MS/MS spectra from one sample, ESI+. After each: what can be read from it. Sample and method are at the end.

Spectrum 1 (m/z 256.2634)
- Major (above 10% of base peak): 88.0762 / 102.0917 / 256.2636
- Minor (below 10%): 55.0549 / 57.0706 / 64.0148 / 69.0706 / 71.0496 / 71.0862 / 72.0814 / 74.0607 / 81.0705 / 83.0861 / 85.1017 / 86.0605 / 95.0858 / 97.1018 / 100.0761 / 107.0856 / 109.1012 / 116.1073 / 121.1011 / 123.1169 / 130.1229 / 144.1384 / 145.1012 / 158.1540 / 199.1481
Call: Fragments with one fitting formula: 130.1229 C7H16NO+, 116.1073 C6H14NO+, 102.0917 C5H12NO+, 100.0761 C5H10NO+, 97.1018 C7H13+, 88.0762 C4H10NO+, 86.0605 C4H8NO+, 85.1017 C6H13+, 83.0861 C6H11+, 71.0862 C5H11+, 71.0496 C4H7O+. Retention time: 430 s.

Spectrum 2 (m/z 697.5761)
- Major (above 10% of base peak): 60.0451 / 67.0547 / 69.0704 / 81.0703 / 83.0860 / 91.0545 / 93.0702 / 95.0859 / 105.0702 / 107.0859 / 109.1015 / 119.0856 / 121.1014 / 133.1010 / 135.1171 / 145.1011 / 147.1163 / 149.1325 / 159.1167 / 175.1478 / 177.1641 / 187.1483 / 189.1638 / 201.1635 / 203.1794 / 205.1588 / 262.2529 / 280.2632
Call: Fragments with one fitting formula: 149.1325 C11H17+, 119.0856 C9H11+, 109.1015 C8H13+, 107.0859 C8H11+, 105.0702 C8H9+, 95.0859 C7H11+, 93.0702 C7H9+, 91.0545 C7H7+, 83.0860 C6H11+, 81.0703 C6H9+, 69.0704 C5H9+, 67.0547 C5H7+. Retention time: 432 s.

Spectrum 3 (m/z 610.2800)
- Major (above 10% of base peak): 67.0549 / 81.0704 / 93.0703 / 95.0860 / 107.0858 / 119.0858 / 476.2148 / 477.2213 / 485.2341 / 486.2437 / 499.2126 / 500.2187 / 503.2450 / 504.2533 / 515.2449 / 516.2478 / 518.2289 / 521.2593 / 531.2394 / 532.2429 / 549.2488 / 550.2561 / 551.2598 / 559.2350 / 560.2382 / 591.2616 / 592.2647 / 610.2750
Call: Fragments with one fitting formula: 119.0858 C9H11+, 107.0858 C8H11+, 95.0860 C7H11+, 93.0703 C7H9+, 81.0704 C6H9+. Retention time: 432 s.

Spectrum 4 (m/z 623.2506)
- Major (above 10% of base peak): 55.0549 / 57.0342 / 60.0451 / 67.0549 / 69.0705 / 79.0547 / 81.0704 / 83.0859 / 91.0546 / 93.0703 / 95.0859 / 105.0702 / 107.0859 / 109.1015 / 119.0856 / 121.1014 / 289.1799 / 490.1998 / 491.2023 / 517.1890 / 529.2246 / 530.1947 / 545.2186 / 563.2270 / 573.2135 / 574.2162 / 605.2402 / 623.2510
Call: Fragments with one fitting formula: 119.0856 C9H11+, 109.1015 C8H13+, 107.0859 C8H11+, 105.0702 C8H9+, 95.0859 C7H11+, 93.0703 C7H9+, 91.0546 C7H7+, 83.0859 C6H11+, 81.0704 C6H9+, 79.0547 C6H7+, 69.0705 C5H9+. Retention time: 433 s.

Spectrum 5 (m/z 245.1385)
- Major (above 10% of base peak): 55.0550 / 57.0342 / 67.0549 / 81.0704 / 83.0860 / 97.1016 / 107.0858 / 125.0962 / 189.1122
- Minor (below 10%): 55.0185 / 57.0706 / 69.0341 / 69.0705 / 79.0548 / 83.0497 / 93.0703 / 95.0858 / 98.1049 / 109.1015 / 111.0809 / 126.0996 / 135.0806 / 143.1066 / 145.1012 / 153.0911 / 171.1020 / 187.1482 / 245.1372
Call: Fragments with one fitting formula: 171.1020 C9H15O3+, 125.0962 C8H13O+, 109.1015 C8H13+, 107.0858 C8H11+, 97.1016 C7H13+, 93.0703 C7H9+, 83.0860 C6H11+, 81.0704 C6H9+, 79.0548 C6H7+, 69.0705 C5H9+, 69.0341 C4H5O+. Retention time: 434 s.

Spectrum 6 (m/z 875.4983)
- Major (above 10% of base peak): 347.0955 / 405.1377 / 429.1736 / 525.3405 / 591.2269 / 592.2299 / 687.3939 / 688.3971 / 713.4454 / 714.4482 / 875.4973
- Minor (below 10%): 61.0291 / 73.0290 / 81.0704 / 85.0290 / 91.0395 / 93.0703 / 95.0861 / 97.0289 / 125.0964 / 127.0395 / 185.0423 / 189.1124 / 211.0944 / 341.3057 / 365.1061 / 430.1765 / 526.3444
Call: Fragments with one fitting formula: 97.0289 C5H5O2+, 91.0395 C3H7O3+, 85.0290 C4H5O2+, 81.0704 C6H9+. Retention time: 435 s.

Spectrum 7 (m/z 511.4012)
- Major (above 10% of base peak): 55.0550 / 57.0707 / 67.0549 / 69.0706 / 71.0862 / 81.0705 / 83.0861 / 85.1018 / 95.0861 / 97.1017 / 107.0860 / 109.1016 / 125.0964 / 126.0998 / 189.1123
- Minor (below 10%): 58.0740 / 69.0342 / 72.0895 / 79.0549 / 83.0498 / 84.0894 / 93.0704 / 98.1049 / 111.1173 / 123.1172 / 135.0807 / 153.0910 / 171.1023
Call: Fragments with one fitting formula: 135.0807 C9H11O+, 125.0964 C8H13O+, 123.1172 C9H15+, 109.1016 C8H13+, 107.0860 C8H11+, 97.1017 C7H13+, 95.0861 C7H11+, 93.0704 C7H9+, 85.1018 C6H13+, 83.0861 C6H11+, 81.0705 C6H9+, 79.0549 C6H7+. Retention time: 435 s.

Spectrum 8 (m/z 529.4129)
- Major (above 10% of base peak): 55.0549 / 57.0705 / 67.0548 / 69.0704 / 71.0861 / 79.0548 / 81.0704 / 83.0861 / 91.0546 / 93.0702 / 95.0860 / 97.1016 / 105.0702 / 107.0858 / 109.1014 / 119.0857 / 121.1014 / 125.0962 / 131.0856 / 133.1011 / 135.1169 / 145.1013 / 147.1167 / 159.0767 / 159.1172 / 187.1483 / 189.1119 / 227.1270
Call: Fragments with one fitting formula: 159.0767 C6H11N2O3+, 131.0856 C10H11+, 125.0962 C8H13O+, 119.0857 C9H11+, 109.1014 C8H13+, 107.0858 C8H11+, 105.0702 C8H9+, 97.1016 C7H13+, 95.0860 C7H11+, 93.0702 C7H9+, 91.0546 C7H7+, 83.0861 C6H11+, 81.0704 C6H9+, 79.0548 C6H7+, 71.0861 C5H11+, 69.0704 C5H9+, 67.0548 C5H7+. Retention time: 436 s.

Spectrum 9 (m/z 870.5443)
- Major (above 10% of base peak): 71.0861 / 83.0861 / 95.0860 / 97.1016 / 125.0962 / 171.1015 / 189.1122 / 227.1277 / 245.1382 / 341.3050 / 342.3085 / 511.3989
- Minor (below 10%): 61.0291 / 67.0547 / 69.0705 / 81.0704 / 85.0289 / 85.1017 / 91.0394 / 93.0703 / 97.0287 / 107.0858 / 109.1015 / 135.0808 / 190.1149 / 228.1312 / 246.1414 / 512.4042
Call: Fragments with one fitting formula: 171.1015 C9H15O3+, 125.0962 C8H13O+, 109.1015 C8H13+, 107.0858 C8H11+, 97.1016 C7H13+, 95.0860 C7H11+, 91.0394 C3H7O3+, 85.1017 C6H13+, 85.0289 C4H5O2+, 83.0861 C6H11+, 81.0704 C6H9+, 71.0861 C5H11+. Retention time: 436 s.

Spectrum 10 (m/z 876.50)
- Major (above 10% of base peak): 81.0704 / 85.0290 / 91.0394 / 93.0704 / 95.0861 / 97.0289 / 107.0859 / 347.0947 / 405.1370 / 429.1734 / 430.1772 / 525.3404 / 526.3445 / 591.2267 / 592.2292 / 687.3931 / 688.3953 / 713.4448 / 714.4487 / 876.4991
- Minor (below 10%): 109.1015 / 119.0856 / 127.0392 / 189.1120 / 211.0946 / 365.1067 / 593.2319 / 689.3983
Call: Fragments with one fitting formula: 127.0392 C6H7O3+, 119.0856 C9H11+, 109.1015 C8H13+, 107.0859 C8H11+, 97.0289 C5H5O2+, 95.0861 C7H11+, 93.0704 C7H9+, 91.0394 C3H7O3+, 85.0290 C4H5O2+, 81.0704 C6H9+. Retention time: 436 s.

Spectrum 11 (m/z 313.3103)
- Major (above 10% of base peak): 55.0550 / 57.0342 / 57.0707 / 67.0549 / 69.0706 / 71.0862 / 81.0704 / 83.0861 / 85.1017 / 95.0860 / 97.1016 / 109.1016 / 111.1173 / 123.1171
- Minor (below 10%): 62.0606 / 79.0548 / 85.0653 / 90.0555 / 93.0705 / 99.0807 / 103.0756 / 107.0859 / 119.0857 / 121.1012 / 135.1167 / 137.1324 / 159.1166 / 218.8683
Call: Fragments with one fitting formula: 111.1173 C8H15+, 109.1016 C8H13+, 107.0859 C8H11+, 97.1016 C7H13+, 95.0860 C7H11+, 93.0705 C7H9+, 90.0555 C3H8NO2+, 85.1017 C6H13+, 85.0653 C5H9O+, 83.0861 C6H11+, 81.0704 C6H9+, 79.0548 C6H7+, 62.0606 C2H8NO+. Retention time: 436 s.

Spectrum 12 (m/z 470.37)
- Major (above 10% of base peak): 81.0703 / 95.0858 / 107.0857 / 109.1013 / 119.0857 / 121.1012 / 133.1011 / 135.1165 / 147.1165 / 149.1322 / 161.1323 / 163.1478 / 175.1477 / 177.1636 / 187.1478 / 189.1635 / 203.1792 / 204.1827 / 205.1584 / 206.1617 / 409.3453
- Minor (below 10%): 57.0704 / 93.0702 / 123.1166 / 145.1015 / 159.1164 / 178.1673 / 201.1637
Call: Ion C31H49O3+, likely [M+H]+ of C31H48O3; structure open. What was isolated is the M+1 isotope of that ion. (p = 0.76). Retention time: 437 s.

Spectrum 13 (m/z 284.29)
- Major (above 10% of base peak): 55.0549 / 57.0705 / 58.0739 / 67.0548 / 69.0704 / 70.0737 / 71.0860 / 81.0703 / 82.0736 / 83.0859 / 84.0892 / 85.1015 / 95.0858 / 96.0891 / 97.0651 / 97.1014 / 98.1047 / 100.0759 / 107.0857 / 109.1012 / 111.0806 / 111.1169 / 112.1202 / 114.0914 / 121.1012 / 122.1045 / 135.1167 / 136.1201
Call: Fragments with one fitting formula: 83.0859 C6H11+, 81.0703 C6H9+, 71.0860 C5H11+, 69.0704 C5H9+, 67.0548 C5H7+. Retention time: 437 s.

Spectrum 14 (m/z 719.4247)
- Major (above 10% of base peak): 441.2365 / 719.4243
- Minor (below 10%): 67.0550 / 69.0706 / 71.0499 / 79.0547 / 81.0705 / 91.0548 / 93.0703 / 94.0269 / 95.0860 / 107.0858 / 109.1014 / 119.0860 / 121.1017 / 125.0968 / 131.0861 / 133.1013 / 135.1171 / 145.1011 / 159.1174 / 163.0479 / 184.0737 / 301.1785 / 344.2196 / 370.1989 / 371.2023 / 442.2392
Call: Fragments with one fitting formula: 119.0860 C9H11+, 109.1014 C8H13+, 107.0858 C8H11+, 95.0860 C7H11+, 93.0703 C7H9+, 81.0705 C6H9+. Retention time: 437 s.

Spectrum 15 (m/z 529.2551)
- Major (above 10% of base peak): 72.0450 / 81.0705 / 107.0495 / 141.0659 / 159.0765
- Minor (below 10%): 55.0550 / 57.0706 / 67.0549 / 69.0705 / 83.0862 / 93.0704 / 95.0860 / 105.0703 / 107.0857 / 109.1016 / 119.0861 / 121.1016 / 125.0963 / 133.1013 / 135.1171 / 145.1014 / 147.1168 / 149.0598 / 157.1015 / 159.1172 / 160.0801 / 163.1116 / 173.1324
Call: Fragments with one fitting formula: 159.0765 C6H11N2O3+, 141.0659 C6H9N2O2+, 109.1016 C8H13+, 107.0857 C8H11+, 107.0495 C7H7O+, 95.0860 C7H11+, 93.0704 C7H9+, 81.0705 C6H9+, 72.0450 C3H6NO+. Retention time: 437 s.

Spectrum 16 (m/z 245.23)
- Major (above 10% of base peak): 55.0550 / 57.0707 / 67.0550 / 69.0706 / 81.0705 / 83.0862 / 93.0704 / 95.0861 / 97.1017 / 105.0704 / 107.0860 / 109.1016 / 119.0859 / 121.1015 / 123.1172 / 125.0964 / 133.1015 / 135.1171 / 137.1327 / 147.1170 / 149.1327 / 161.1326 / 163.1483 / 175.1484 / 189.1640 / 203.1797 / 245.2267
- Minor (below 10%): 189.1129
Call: Possibly a dimer of the ion at 123.1172. Retention time: 438 s.

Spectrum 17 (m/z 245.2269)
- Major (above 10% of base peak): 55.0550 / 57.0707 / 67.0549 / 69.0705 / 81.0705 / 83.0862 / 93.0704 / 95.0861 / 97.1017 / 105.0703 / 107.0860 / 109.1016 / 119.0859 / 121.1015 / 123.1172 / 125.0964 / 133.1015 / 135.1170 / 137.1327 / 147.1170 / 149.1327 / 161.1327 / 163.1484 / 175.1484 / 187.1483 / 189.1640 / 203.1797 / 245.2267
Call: Possibly a dimer of the ion at 123.1172. Fragments with one fitting formula: 163.1484 C12H19+, 161.1327 C12H17+, 149.1327 C11H17+, 137.1327 C10H17+, 123.1172 C9H15+, 119.0859 C9H11+, 109.1016 C8H13+, 107.0860 C8H11+, 105.0703 C8H9+, 97.1017 C7H13+, 95.0861 C7H11+, 93.0704 C7H9+, 81.0705 C6H9+. Retention time: 441 s.

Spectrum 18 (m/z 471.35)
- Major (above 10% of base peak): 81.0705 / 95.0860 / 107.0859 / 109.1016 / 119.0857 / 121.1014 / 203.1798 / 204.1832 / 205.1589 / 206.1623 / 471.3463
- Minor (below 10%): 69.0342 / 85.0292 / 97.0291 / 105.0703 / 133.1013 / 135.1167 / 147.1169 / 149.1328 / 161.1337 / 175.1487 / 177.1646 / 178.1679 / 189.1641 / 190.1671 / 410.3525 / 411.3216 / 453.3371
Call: Fragments with one fitting formula: 149.1328 C11H17+, 119.0857 C9H11+, 109.1016 C8H13+, 107.0859 C8H11+, 105.0703 C8H9+, 95.0860 C7H11+, 81.0705 C6H9+. Retention time: 441 s.

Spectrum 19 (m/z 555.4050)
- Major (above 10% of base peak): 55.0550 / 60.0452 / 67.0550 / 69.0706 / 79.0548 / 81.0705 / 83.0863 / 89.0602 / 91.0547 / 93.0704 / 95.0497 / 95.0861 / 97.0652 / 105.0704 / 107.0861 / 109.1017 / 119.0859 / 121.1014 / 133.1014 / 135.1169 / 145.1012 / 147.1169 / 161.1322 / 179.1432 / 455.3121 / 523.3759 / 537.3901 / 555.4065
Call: Fragments with one fitting formula: 119.0859 C9H11+, 109.1017 C8H13+, 107.0861 C8H11+, 105.0704 C8H9+, 97.0652 C6H9O+, 95.0861 C7H11+, 95.0497 C6H7O+, 93.0704 C7H9+, 91.0547 C7H7+, 89.0602 C4H9O2+, 81.0705 C6H9+, 79.0548 C6H7+. Retention time: 442 s.

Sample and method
Sample origin: Euphorbiaceae
MS platform: Q-Exactive Plus
Preparation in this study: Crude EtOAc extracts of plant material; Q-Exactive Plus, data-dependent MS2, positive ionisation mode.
Setting: New Caledonia
Method: Q-Exactive Plus, ddMS2, positive mode
Material: plant crude extract
Extract: ethyl acetate
Title: New Caledonian Euphorbiaceae part1
Tags: euphorbiaceae, new-caledonia
